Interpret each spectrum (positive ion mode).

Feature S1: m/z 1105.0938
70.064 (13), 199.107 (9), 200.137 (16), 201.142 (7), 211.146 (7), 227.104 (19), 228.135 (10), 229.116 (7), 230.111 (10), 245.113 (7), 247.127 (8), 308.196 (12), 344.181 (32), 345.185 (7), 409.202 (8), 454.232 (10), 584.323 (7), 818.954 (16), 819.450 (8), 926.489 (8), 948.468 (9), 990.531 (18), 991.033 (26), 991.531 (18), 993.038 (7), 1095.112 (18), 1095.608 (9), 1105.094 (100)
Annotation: Small ions: 70.064 C4H8N+. tR 11.2 min.

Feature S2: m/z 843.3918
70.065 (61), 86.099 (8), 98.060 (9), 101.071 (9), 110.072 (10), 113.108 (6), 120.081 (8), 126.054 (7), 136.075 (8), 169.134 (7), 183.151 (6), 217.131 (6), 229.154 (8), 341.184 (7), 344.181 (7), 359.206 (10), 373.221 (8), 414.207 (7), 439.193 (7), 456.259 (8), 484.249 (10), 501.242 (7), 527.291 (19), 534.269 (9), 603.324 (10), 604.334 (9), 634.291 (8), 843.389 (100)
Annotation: Ion formula probably C44H55N6O11+. Estimated probability 0.57. tR 11.2 min.
Peak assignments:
843.389: C44H55N6O11+ precursor
344.181: C15H26N3O6+
169.134: C9H17N2O+
136.075: C8H10NO+
126.054: C4H6N4O+•
120.081: C8H10N+
113.108: C6H13N2+
110.072: C5H8N3+
101.071: C4H9N2O+
98.060: C5H8NO+
70.065: C4H8N+

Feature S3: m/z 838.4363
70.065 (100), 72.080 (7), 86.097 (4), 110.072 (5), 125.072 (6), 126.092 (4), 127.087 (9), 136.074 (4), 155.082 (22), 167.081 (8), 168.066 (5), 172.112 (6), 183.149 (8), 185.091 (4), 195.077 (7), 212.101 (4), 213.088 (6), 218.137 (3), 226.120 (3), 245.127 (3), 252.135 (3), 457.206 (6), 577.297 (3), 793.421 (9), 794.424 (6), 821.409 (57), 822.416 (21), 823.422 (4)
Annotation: Mass differences fit NH3 to 821.409. Small ions: 172.112 C12H14N+, 127.087 C6H11N2O+, 72.080 C4H10N+, 70.065 C4H8N+. tR 11.2 min.

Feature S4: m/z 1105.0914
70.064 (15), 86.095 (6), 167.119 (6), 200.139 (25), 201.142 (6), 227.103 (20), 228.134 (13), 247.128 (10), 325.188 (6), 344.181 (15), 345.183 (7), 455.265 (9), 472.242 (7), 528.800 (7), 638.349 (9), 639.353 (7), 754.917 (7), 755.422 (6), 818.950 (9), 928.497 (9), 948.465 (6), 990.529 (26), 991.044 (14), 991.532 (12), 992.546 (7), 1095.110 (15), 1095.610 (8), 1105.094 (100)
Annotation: Small ions: 167.119 C9H15N2O+, 70.064 C4H8N+. tR 11.2 min.

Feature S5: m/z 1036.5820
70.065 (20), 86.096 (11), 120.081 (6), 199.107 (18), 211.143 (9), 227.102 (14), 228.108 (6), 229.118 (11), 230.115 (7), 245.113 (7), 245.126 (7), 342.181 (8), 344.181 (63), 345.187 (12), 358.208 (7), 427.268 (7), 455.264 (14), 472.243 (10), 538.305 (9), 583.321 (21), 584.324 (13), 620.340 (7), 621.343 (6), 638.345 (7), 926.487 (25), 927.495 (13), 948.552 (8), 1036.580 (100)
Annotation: Small ions: 120.081 C8H10N+, 86.096 C5H12N+, 70.065 C4H8N+. tR 11.2 min.

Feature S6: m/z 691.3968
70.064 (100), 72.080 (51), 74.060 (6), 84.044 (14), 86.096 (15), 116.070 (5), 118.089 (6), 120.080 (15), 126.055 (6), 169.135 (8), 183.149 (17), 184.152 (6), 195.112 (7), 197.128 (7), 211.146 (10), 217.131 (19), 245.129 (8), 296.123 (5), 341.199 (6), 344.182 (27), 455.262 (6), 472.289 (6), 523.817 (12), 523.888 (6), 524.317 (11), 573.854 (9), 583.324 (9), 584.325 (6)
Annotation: Small ions: 126.055 C6H8NO2+, 120.080 C8H10N+, 116.070 C5H10NO2+, 86.096 C5H12N+, 84.044 C4H6NO+, 74.060 C3H8NO+, 72.080 C4H10N+, 70.064 C4H8N+. tR 11.2 min.

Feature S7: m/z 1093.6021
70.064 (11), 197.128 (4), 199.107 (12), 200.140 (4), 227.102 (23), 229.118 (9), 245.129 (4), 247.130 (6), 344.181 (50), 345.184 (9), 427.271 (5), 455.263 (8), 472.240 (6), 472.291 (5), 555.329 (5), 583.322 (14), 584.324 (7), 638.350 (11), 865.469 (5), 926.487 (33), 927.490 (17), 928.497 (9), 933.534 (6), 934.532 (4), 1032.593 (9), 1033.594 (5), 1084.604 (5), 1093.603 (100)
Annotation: Small ions: 70.064 C4H8N+. tR 11.2 min.

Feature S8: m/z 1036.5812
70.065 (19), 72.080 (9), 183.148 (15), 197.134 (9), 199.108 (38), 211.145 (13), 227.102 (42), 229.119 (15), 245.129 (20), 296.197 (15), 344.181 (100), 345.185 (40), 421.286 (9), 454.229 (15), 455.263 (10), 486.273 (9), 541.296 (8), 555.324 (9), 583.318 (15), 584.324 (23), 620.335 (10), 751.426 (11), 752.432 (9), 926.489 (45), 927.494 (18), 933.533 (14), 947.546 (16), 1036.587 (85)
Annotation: Small ions: 70.065 C4H8N+. tR 11.2 min.

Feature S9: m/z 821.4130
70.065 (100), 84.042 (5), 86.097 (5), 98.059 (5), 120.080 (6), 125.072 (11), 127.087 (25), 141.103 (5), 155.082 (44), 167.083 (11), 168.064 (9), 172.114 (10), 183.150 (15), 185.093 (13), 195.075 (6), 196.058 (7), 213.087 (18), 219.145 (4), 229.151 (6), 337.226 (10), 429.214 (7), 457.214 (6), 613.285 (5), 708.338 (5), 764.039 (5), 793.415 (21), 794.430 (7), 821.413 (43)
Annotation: Small ions: 141.103 C7H13N2O+, 127.087 C6H11N2O+, 125.072 C6H9N2O+, 70.065 C4H8N+. tR 11.2 min.

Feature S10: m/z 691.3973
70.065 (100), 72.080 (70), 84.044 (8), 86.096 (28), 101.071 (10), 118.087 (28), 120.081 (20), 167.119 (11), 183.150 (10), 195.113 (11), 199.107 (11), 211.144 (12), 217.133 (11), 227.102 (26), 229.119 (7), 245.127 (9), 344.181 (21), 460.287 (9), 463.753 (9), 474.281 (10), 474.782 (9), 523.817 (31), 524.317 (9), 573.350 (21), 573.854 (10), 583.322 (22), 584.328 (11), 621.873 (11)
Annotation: Small ions: 167.119 C9H15N2O+, 120.081 C8H10N+, 118.087 C5H12NO2+, 101.071 C4H9N2O+, 86.096 C5H12N+, 84.044 C4H6NO+, 72.080 C4H10N+, 70.065 C4H8N+. tR 11.2 min.

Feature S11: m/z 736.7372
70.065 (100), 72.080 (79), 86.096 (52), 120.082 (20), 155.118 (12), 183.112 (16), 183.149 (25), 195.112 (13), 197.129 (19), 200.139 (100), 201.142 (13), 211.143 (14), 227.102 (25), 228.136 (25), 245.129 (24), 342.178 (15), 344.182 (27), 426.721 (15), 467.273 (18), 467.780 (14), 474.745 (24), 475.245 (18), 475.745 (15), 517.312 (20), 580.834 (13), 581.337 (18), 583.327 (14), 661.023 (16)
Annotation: Small ions: 86.096 C5H12N+, 72.080 C4H10N+, 70.065 C4H8N+. tR 11.2 min.

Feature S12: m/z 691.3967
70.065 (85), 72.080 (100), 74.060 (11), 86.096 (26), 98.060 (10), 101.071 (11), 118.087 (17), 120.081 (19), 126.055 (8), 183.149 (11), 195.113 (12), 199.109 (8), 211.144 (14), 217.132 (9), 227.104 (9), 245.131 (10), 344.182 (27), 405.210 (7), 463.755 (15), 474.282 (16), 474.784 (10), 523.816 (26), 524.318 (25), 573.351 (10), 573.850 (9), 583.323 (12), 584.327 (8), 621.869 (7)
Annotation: Small ions: 126.055 C6H8NO2+, 120.081 C8H10N+, 118.087 C5H12NO2+, 101.071 C4H9N2O+, 86.096 C5H12N+, 74.060 C3H8NO+, 72.080 C4H10N+, 70.065 C4H8N+. tR 11.2 min.

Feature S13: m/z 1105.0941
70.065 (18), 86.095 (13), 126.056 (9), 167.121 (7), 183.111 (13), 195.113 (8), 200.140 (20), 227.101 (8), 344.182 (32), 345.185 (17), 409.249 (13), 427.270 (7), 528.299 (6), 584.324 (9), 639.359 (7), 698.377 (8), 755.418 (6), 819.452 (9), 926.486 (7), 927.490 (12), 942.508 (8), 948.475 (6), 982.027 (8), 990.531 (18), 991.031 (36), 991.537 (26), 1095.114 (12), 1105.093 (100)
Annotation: Small ions: 70.065 C4H8N+. tR 11.2 min.

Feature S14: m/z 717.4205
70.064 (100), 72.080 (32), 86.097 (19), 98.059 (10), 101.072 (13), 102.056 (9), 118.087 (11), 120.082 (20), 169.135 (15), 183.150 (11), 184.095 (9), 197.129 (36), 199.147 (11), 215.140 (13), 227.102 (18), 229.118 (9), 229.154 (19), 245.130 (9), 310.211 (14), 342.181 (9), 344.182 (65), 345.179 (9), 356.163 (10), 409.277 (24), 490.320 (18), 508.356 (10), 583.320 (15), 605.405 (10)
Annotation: Small ions: 120.082 C8H10N+, 118.087 C5H12NO2+, 102.056 C4H8NO2+, 86.097 C5H12N+, 72.080 C4H10N+. tR 11.2 min.

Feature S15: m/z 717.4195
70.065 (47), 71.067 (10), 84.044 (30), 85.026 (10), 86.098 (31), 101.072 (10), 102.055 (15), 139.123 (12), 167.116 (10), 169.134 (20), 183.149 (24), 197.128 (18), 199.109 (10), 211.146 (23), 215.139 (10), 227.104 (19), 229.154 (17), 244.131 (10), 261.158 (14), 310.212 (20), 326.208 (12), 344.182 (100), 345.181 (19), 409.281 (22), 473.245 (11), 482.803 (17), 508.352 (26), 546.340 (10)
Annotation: Small ions: 169.134 C9H17N2O+, 139.123 C8H15N2+, 102.055 C4H8NO2+, 84.044 C4H6NO+, 70.065 C4H8N+. tR 11.2 min.

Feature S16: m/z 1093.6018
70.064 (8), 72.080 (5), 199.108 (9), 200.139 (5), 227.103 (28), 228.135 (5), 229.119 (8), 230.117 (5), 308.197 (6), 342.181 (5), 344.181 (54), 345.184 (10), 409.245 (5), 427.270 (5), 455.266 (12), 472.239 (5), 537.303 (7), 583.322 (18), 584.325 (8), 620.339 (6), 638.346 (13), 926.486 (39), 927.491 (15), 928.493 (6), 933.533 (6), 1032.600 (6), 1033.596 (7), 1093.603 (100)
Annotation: Unassigned. tR 11.1 min.

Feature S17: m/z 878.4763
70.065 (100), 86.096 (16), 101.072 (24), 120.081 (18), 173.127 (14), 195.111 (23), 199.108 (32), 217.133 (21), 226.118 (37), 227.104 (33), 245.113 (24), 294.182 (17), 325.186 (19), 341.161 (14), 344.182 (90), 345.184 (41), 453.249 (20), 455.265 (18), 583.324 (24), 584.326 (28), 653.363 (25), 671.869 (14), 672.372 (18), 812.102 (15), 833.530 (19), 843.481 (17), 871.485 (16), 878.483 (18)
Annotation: Ion formula probably C44H64N9O10+. Estimated probability 0.58. tR 11.2 min.
Peak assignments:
878.483: C44H64N9O10+ precursor
294.182: C15H24N3O3+
245.113: C10H17N2O5+
217.133: C13H17N2O+
199.108: C9H15N2O3+
120.081: C8H10N+
101.072: C4H9N2O+
86.096: C5H12N+
70.065: C4H8N+
Ranked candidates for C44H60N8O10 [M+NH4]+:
CC(C)CC1NC(=O)C2CCCN2C(=O)C(C(C)O)NC(=O)C2CCCN2C(=O)C(C(C)O)NC(=O)CNC(=O)C(Cc2ccccc2)NC(=O)C(Cc2ccccc2)NC1=O: 19%
not listed: 81%

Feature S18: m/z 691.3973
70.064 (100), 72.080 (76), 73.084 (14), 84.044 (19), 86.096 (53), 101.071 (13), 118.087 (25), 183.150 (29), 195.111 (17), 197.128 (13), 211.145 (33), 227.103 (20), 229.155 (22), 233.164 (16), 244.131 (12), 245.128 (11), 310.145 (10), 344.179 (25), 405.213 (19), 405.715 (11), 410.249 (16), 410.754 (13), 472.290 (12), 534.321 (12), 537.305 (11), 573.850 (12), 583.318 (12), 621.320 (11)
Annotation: Small ions: 118.087 C5H12NO2+, 101.071 C4H9N2O+, 86.096 C5H12N+, 84.044 C4H6NO+, 72.080 C4H10N+, 70.064 C4H8N+. tR 11.2 min.

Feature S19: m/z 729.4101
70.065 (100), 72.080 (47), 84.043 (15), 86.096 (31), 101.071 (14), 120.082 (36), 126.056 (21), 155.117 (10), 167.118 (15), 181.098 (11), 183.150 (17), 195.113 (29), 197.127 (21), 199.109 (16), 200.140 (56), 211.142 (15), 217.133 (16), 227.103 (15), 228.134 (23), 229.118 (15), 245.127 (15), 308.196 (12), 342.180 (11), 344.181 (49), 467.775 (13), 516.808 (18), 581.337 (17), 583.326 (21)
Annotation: Small ions: 126.056 C6H8NO2+, 120.082 C8H10N+, 101.071 C4H9N2O+, 86.096 C5H12N+, 72.080 C4H10N+, 70.065 C4H8N+. tR 11.2 min.

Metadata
Sample origin: Pseudomonas aeruginosa
Acquired on: timsTOF Pro
This injection: method: reversed-phase C18 LC-MS, ESI positive, timsTOF Pro; strain: isolate MHH17767; extract: methanol; material: bacterial cell pellet; time: grown to OD600 about 2; medium: LB medium
Study: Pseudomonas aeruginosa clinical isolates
Keywords: Pseudomonas aeruginosa
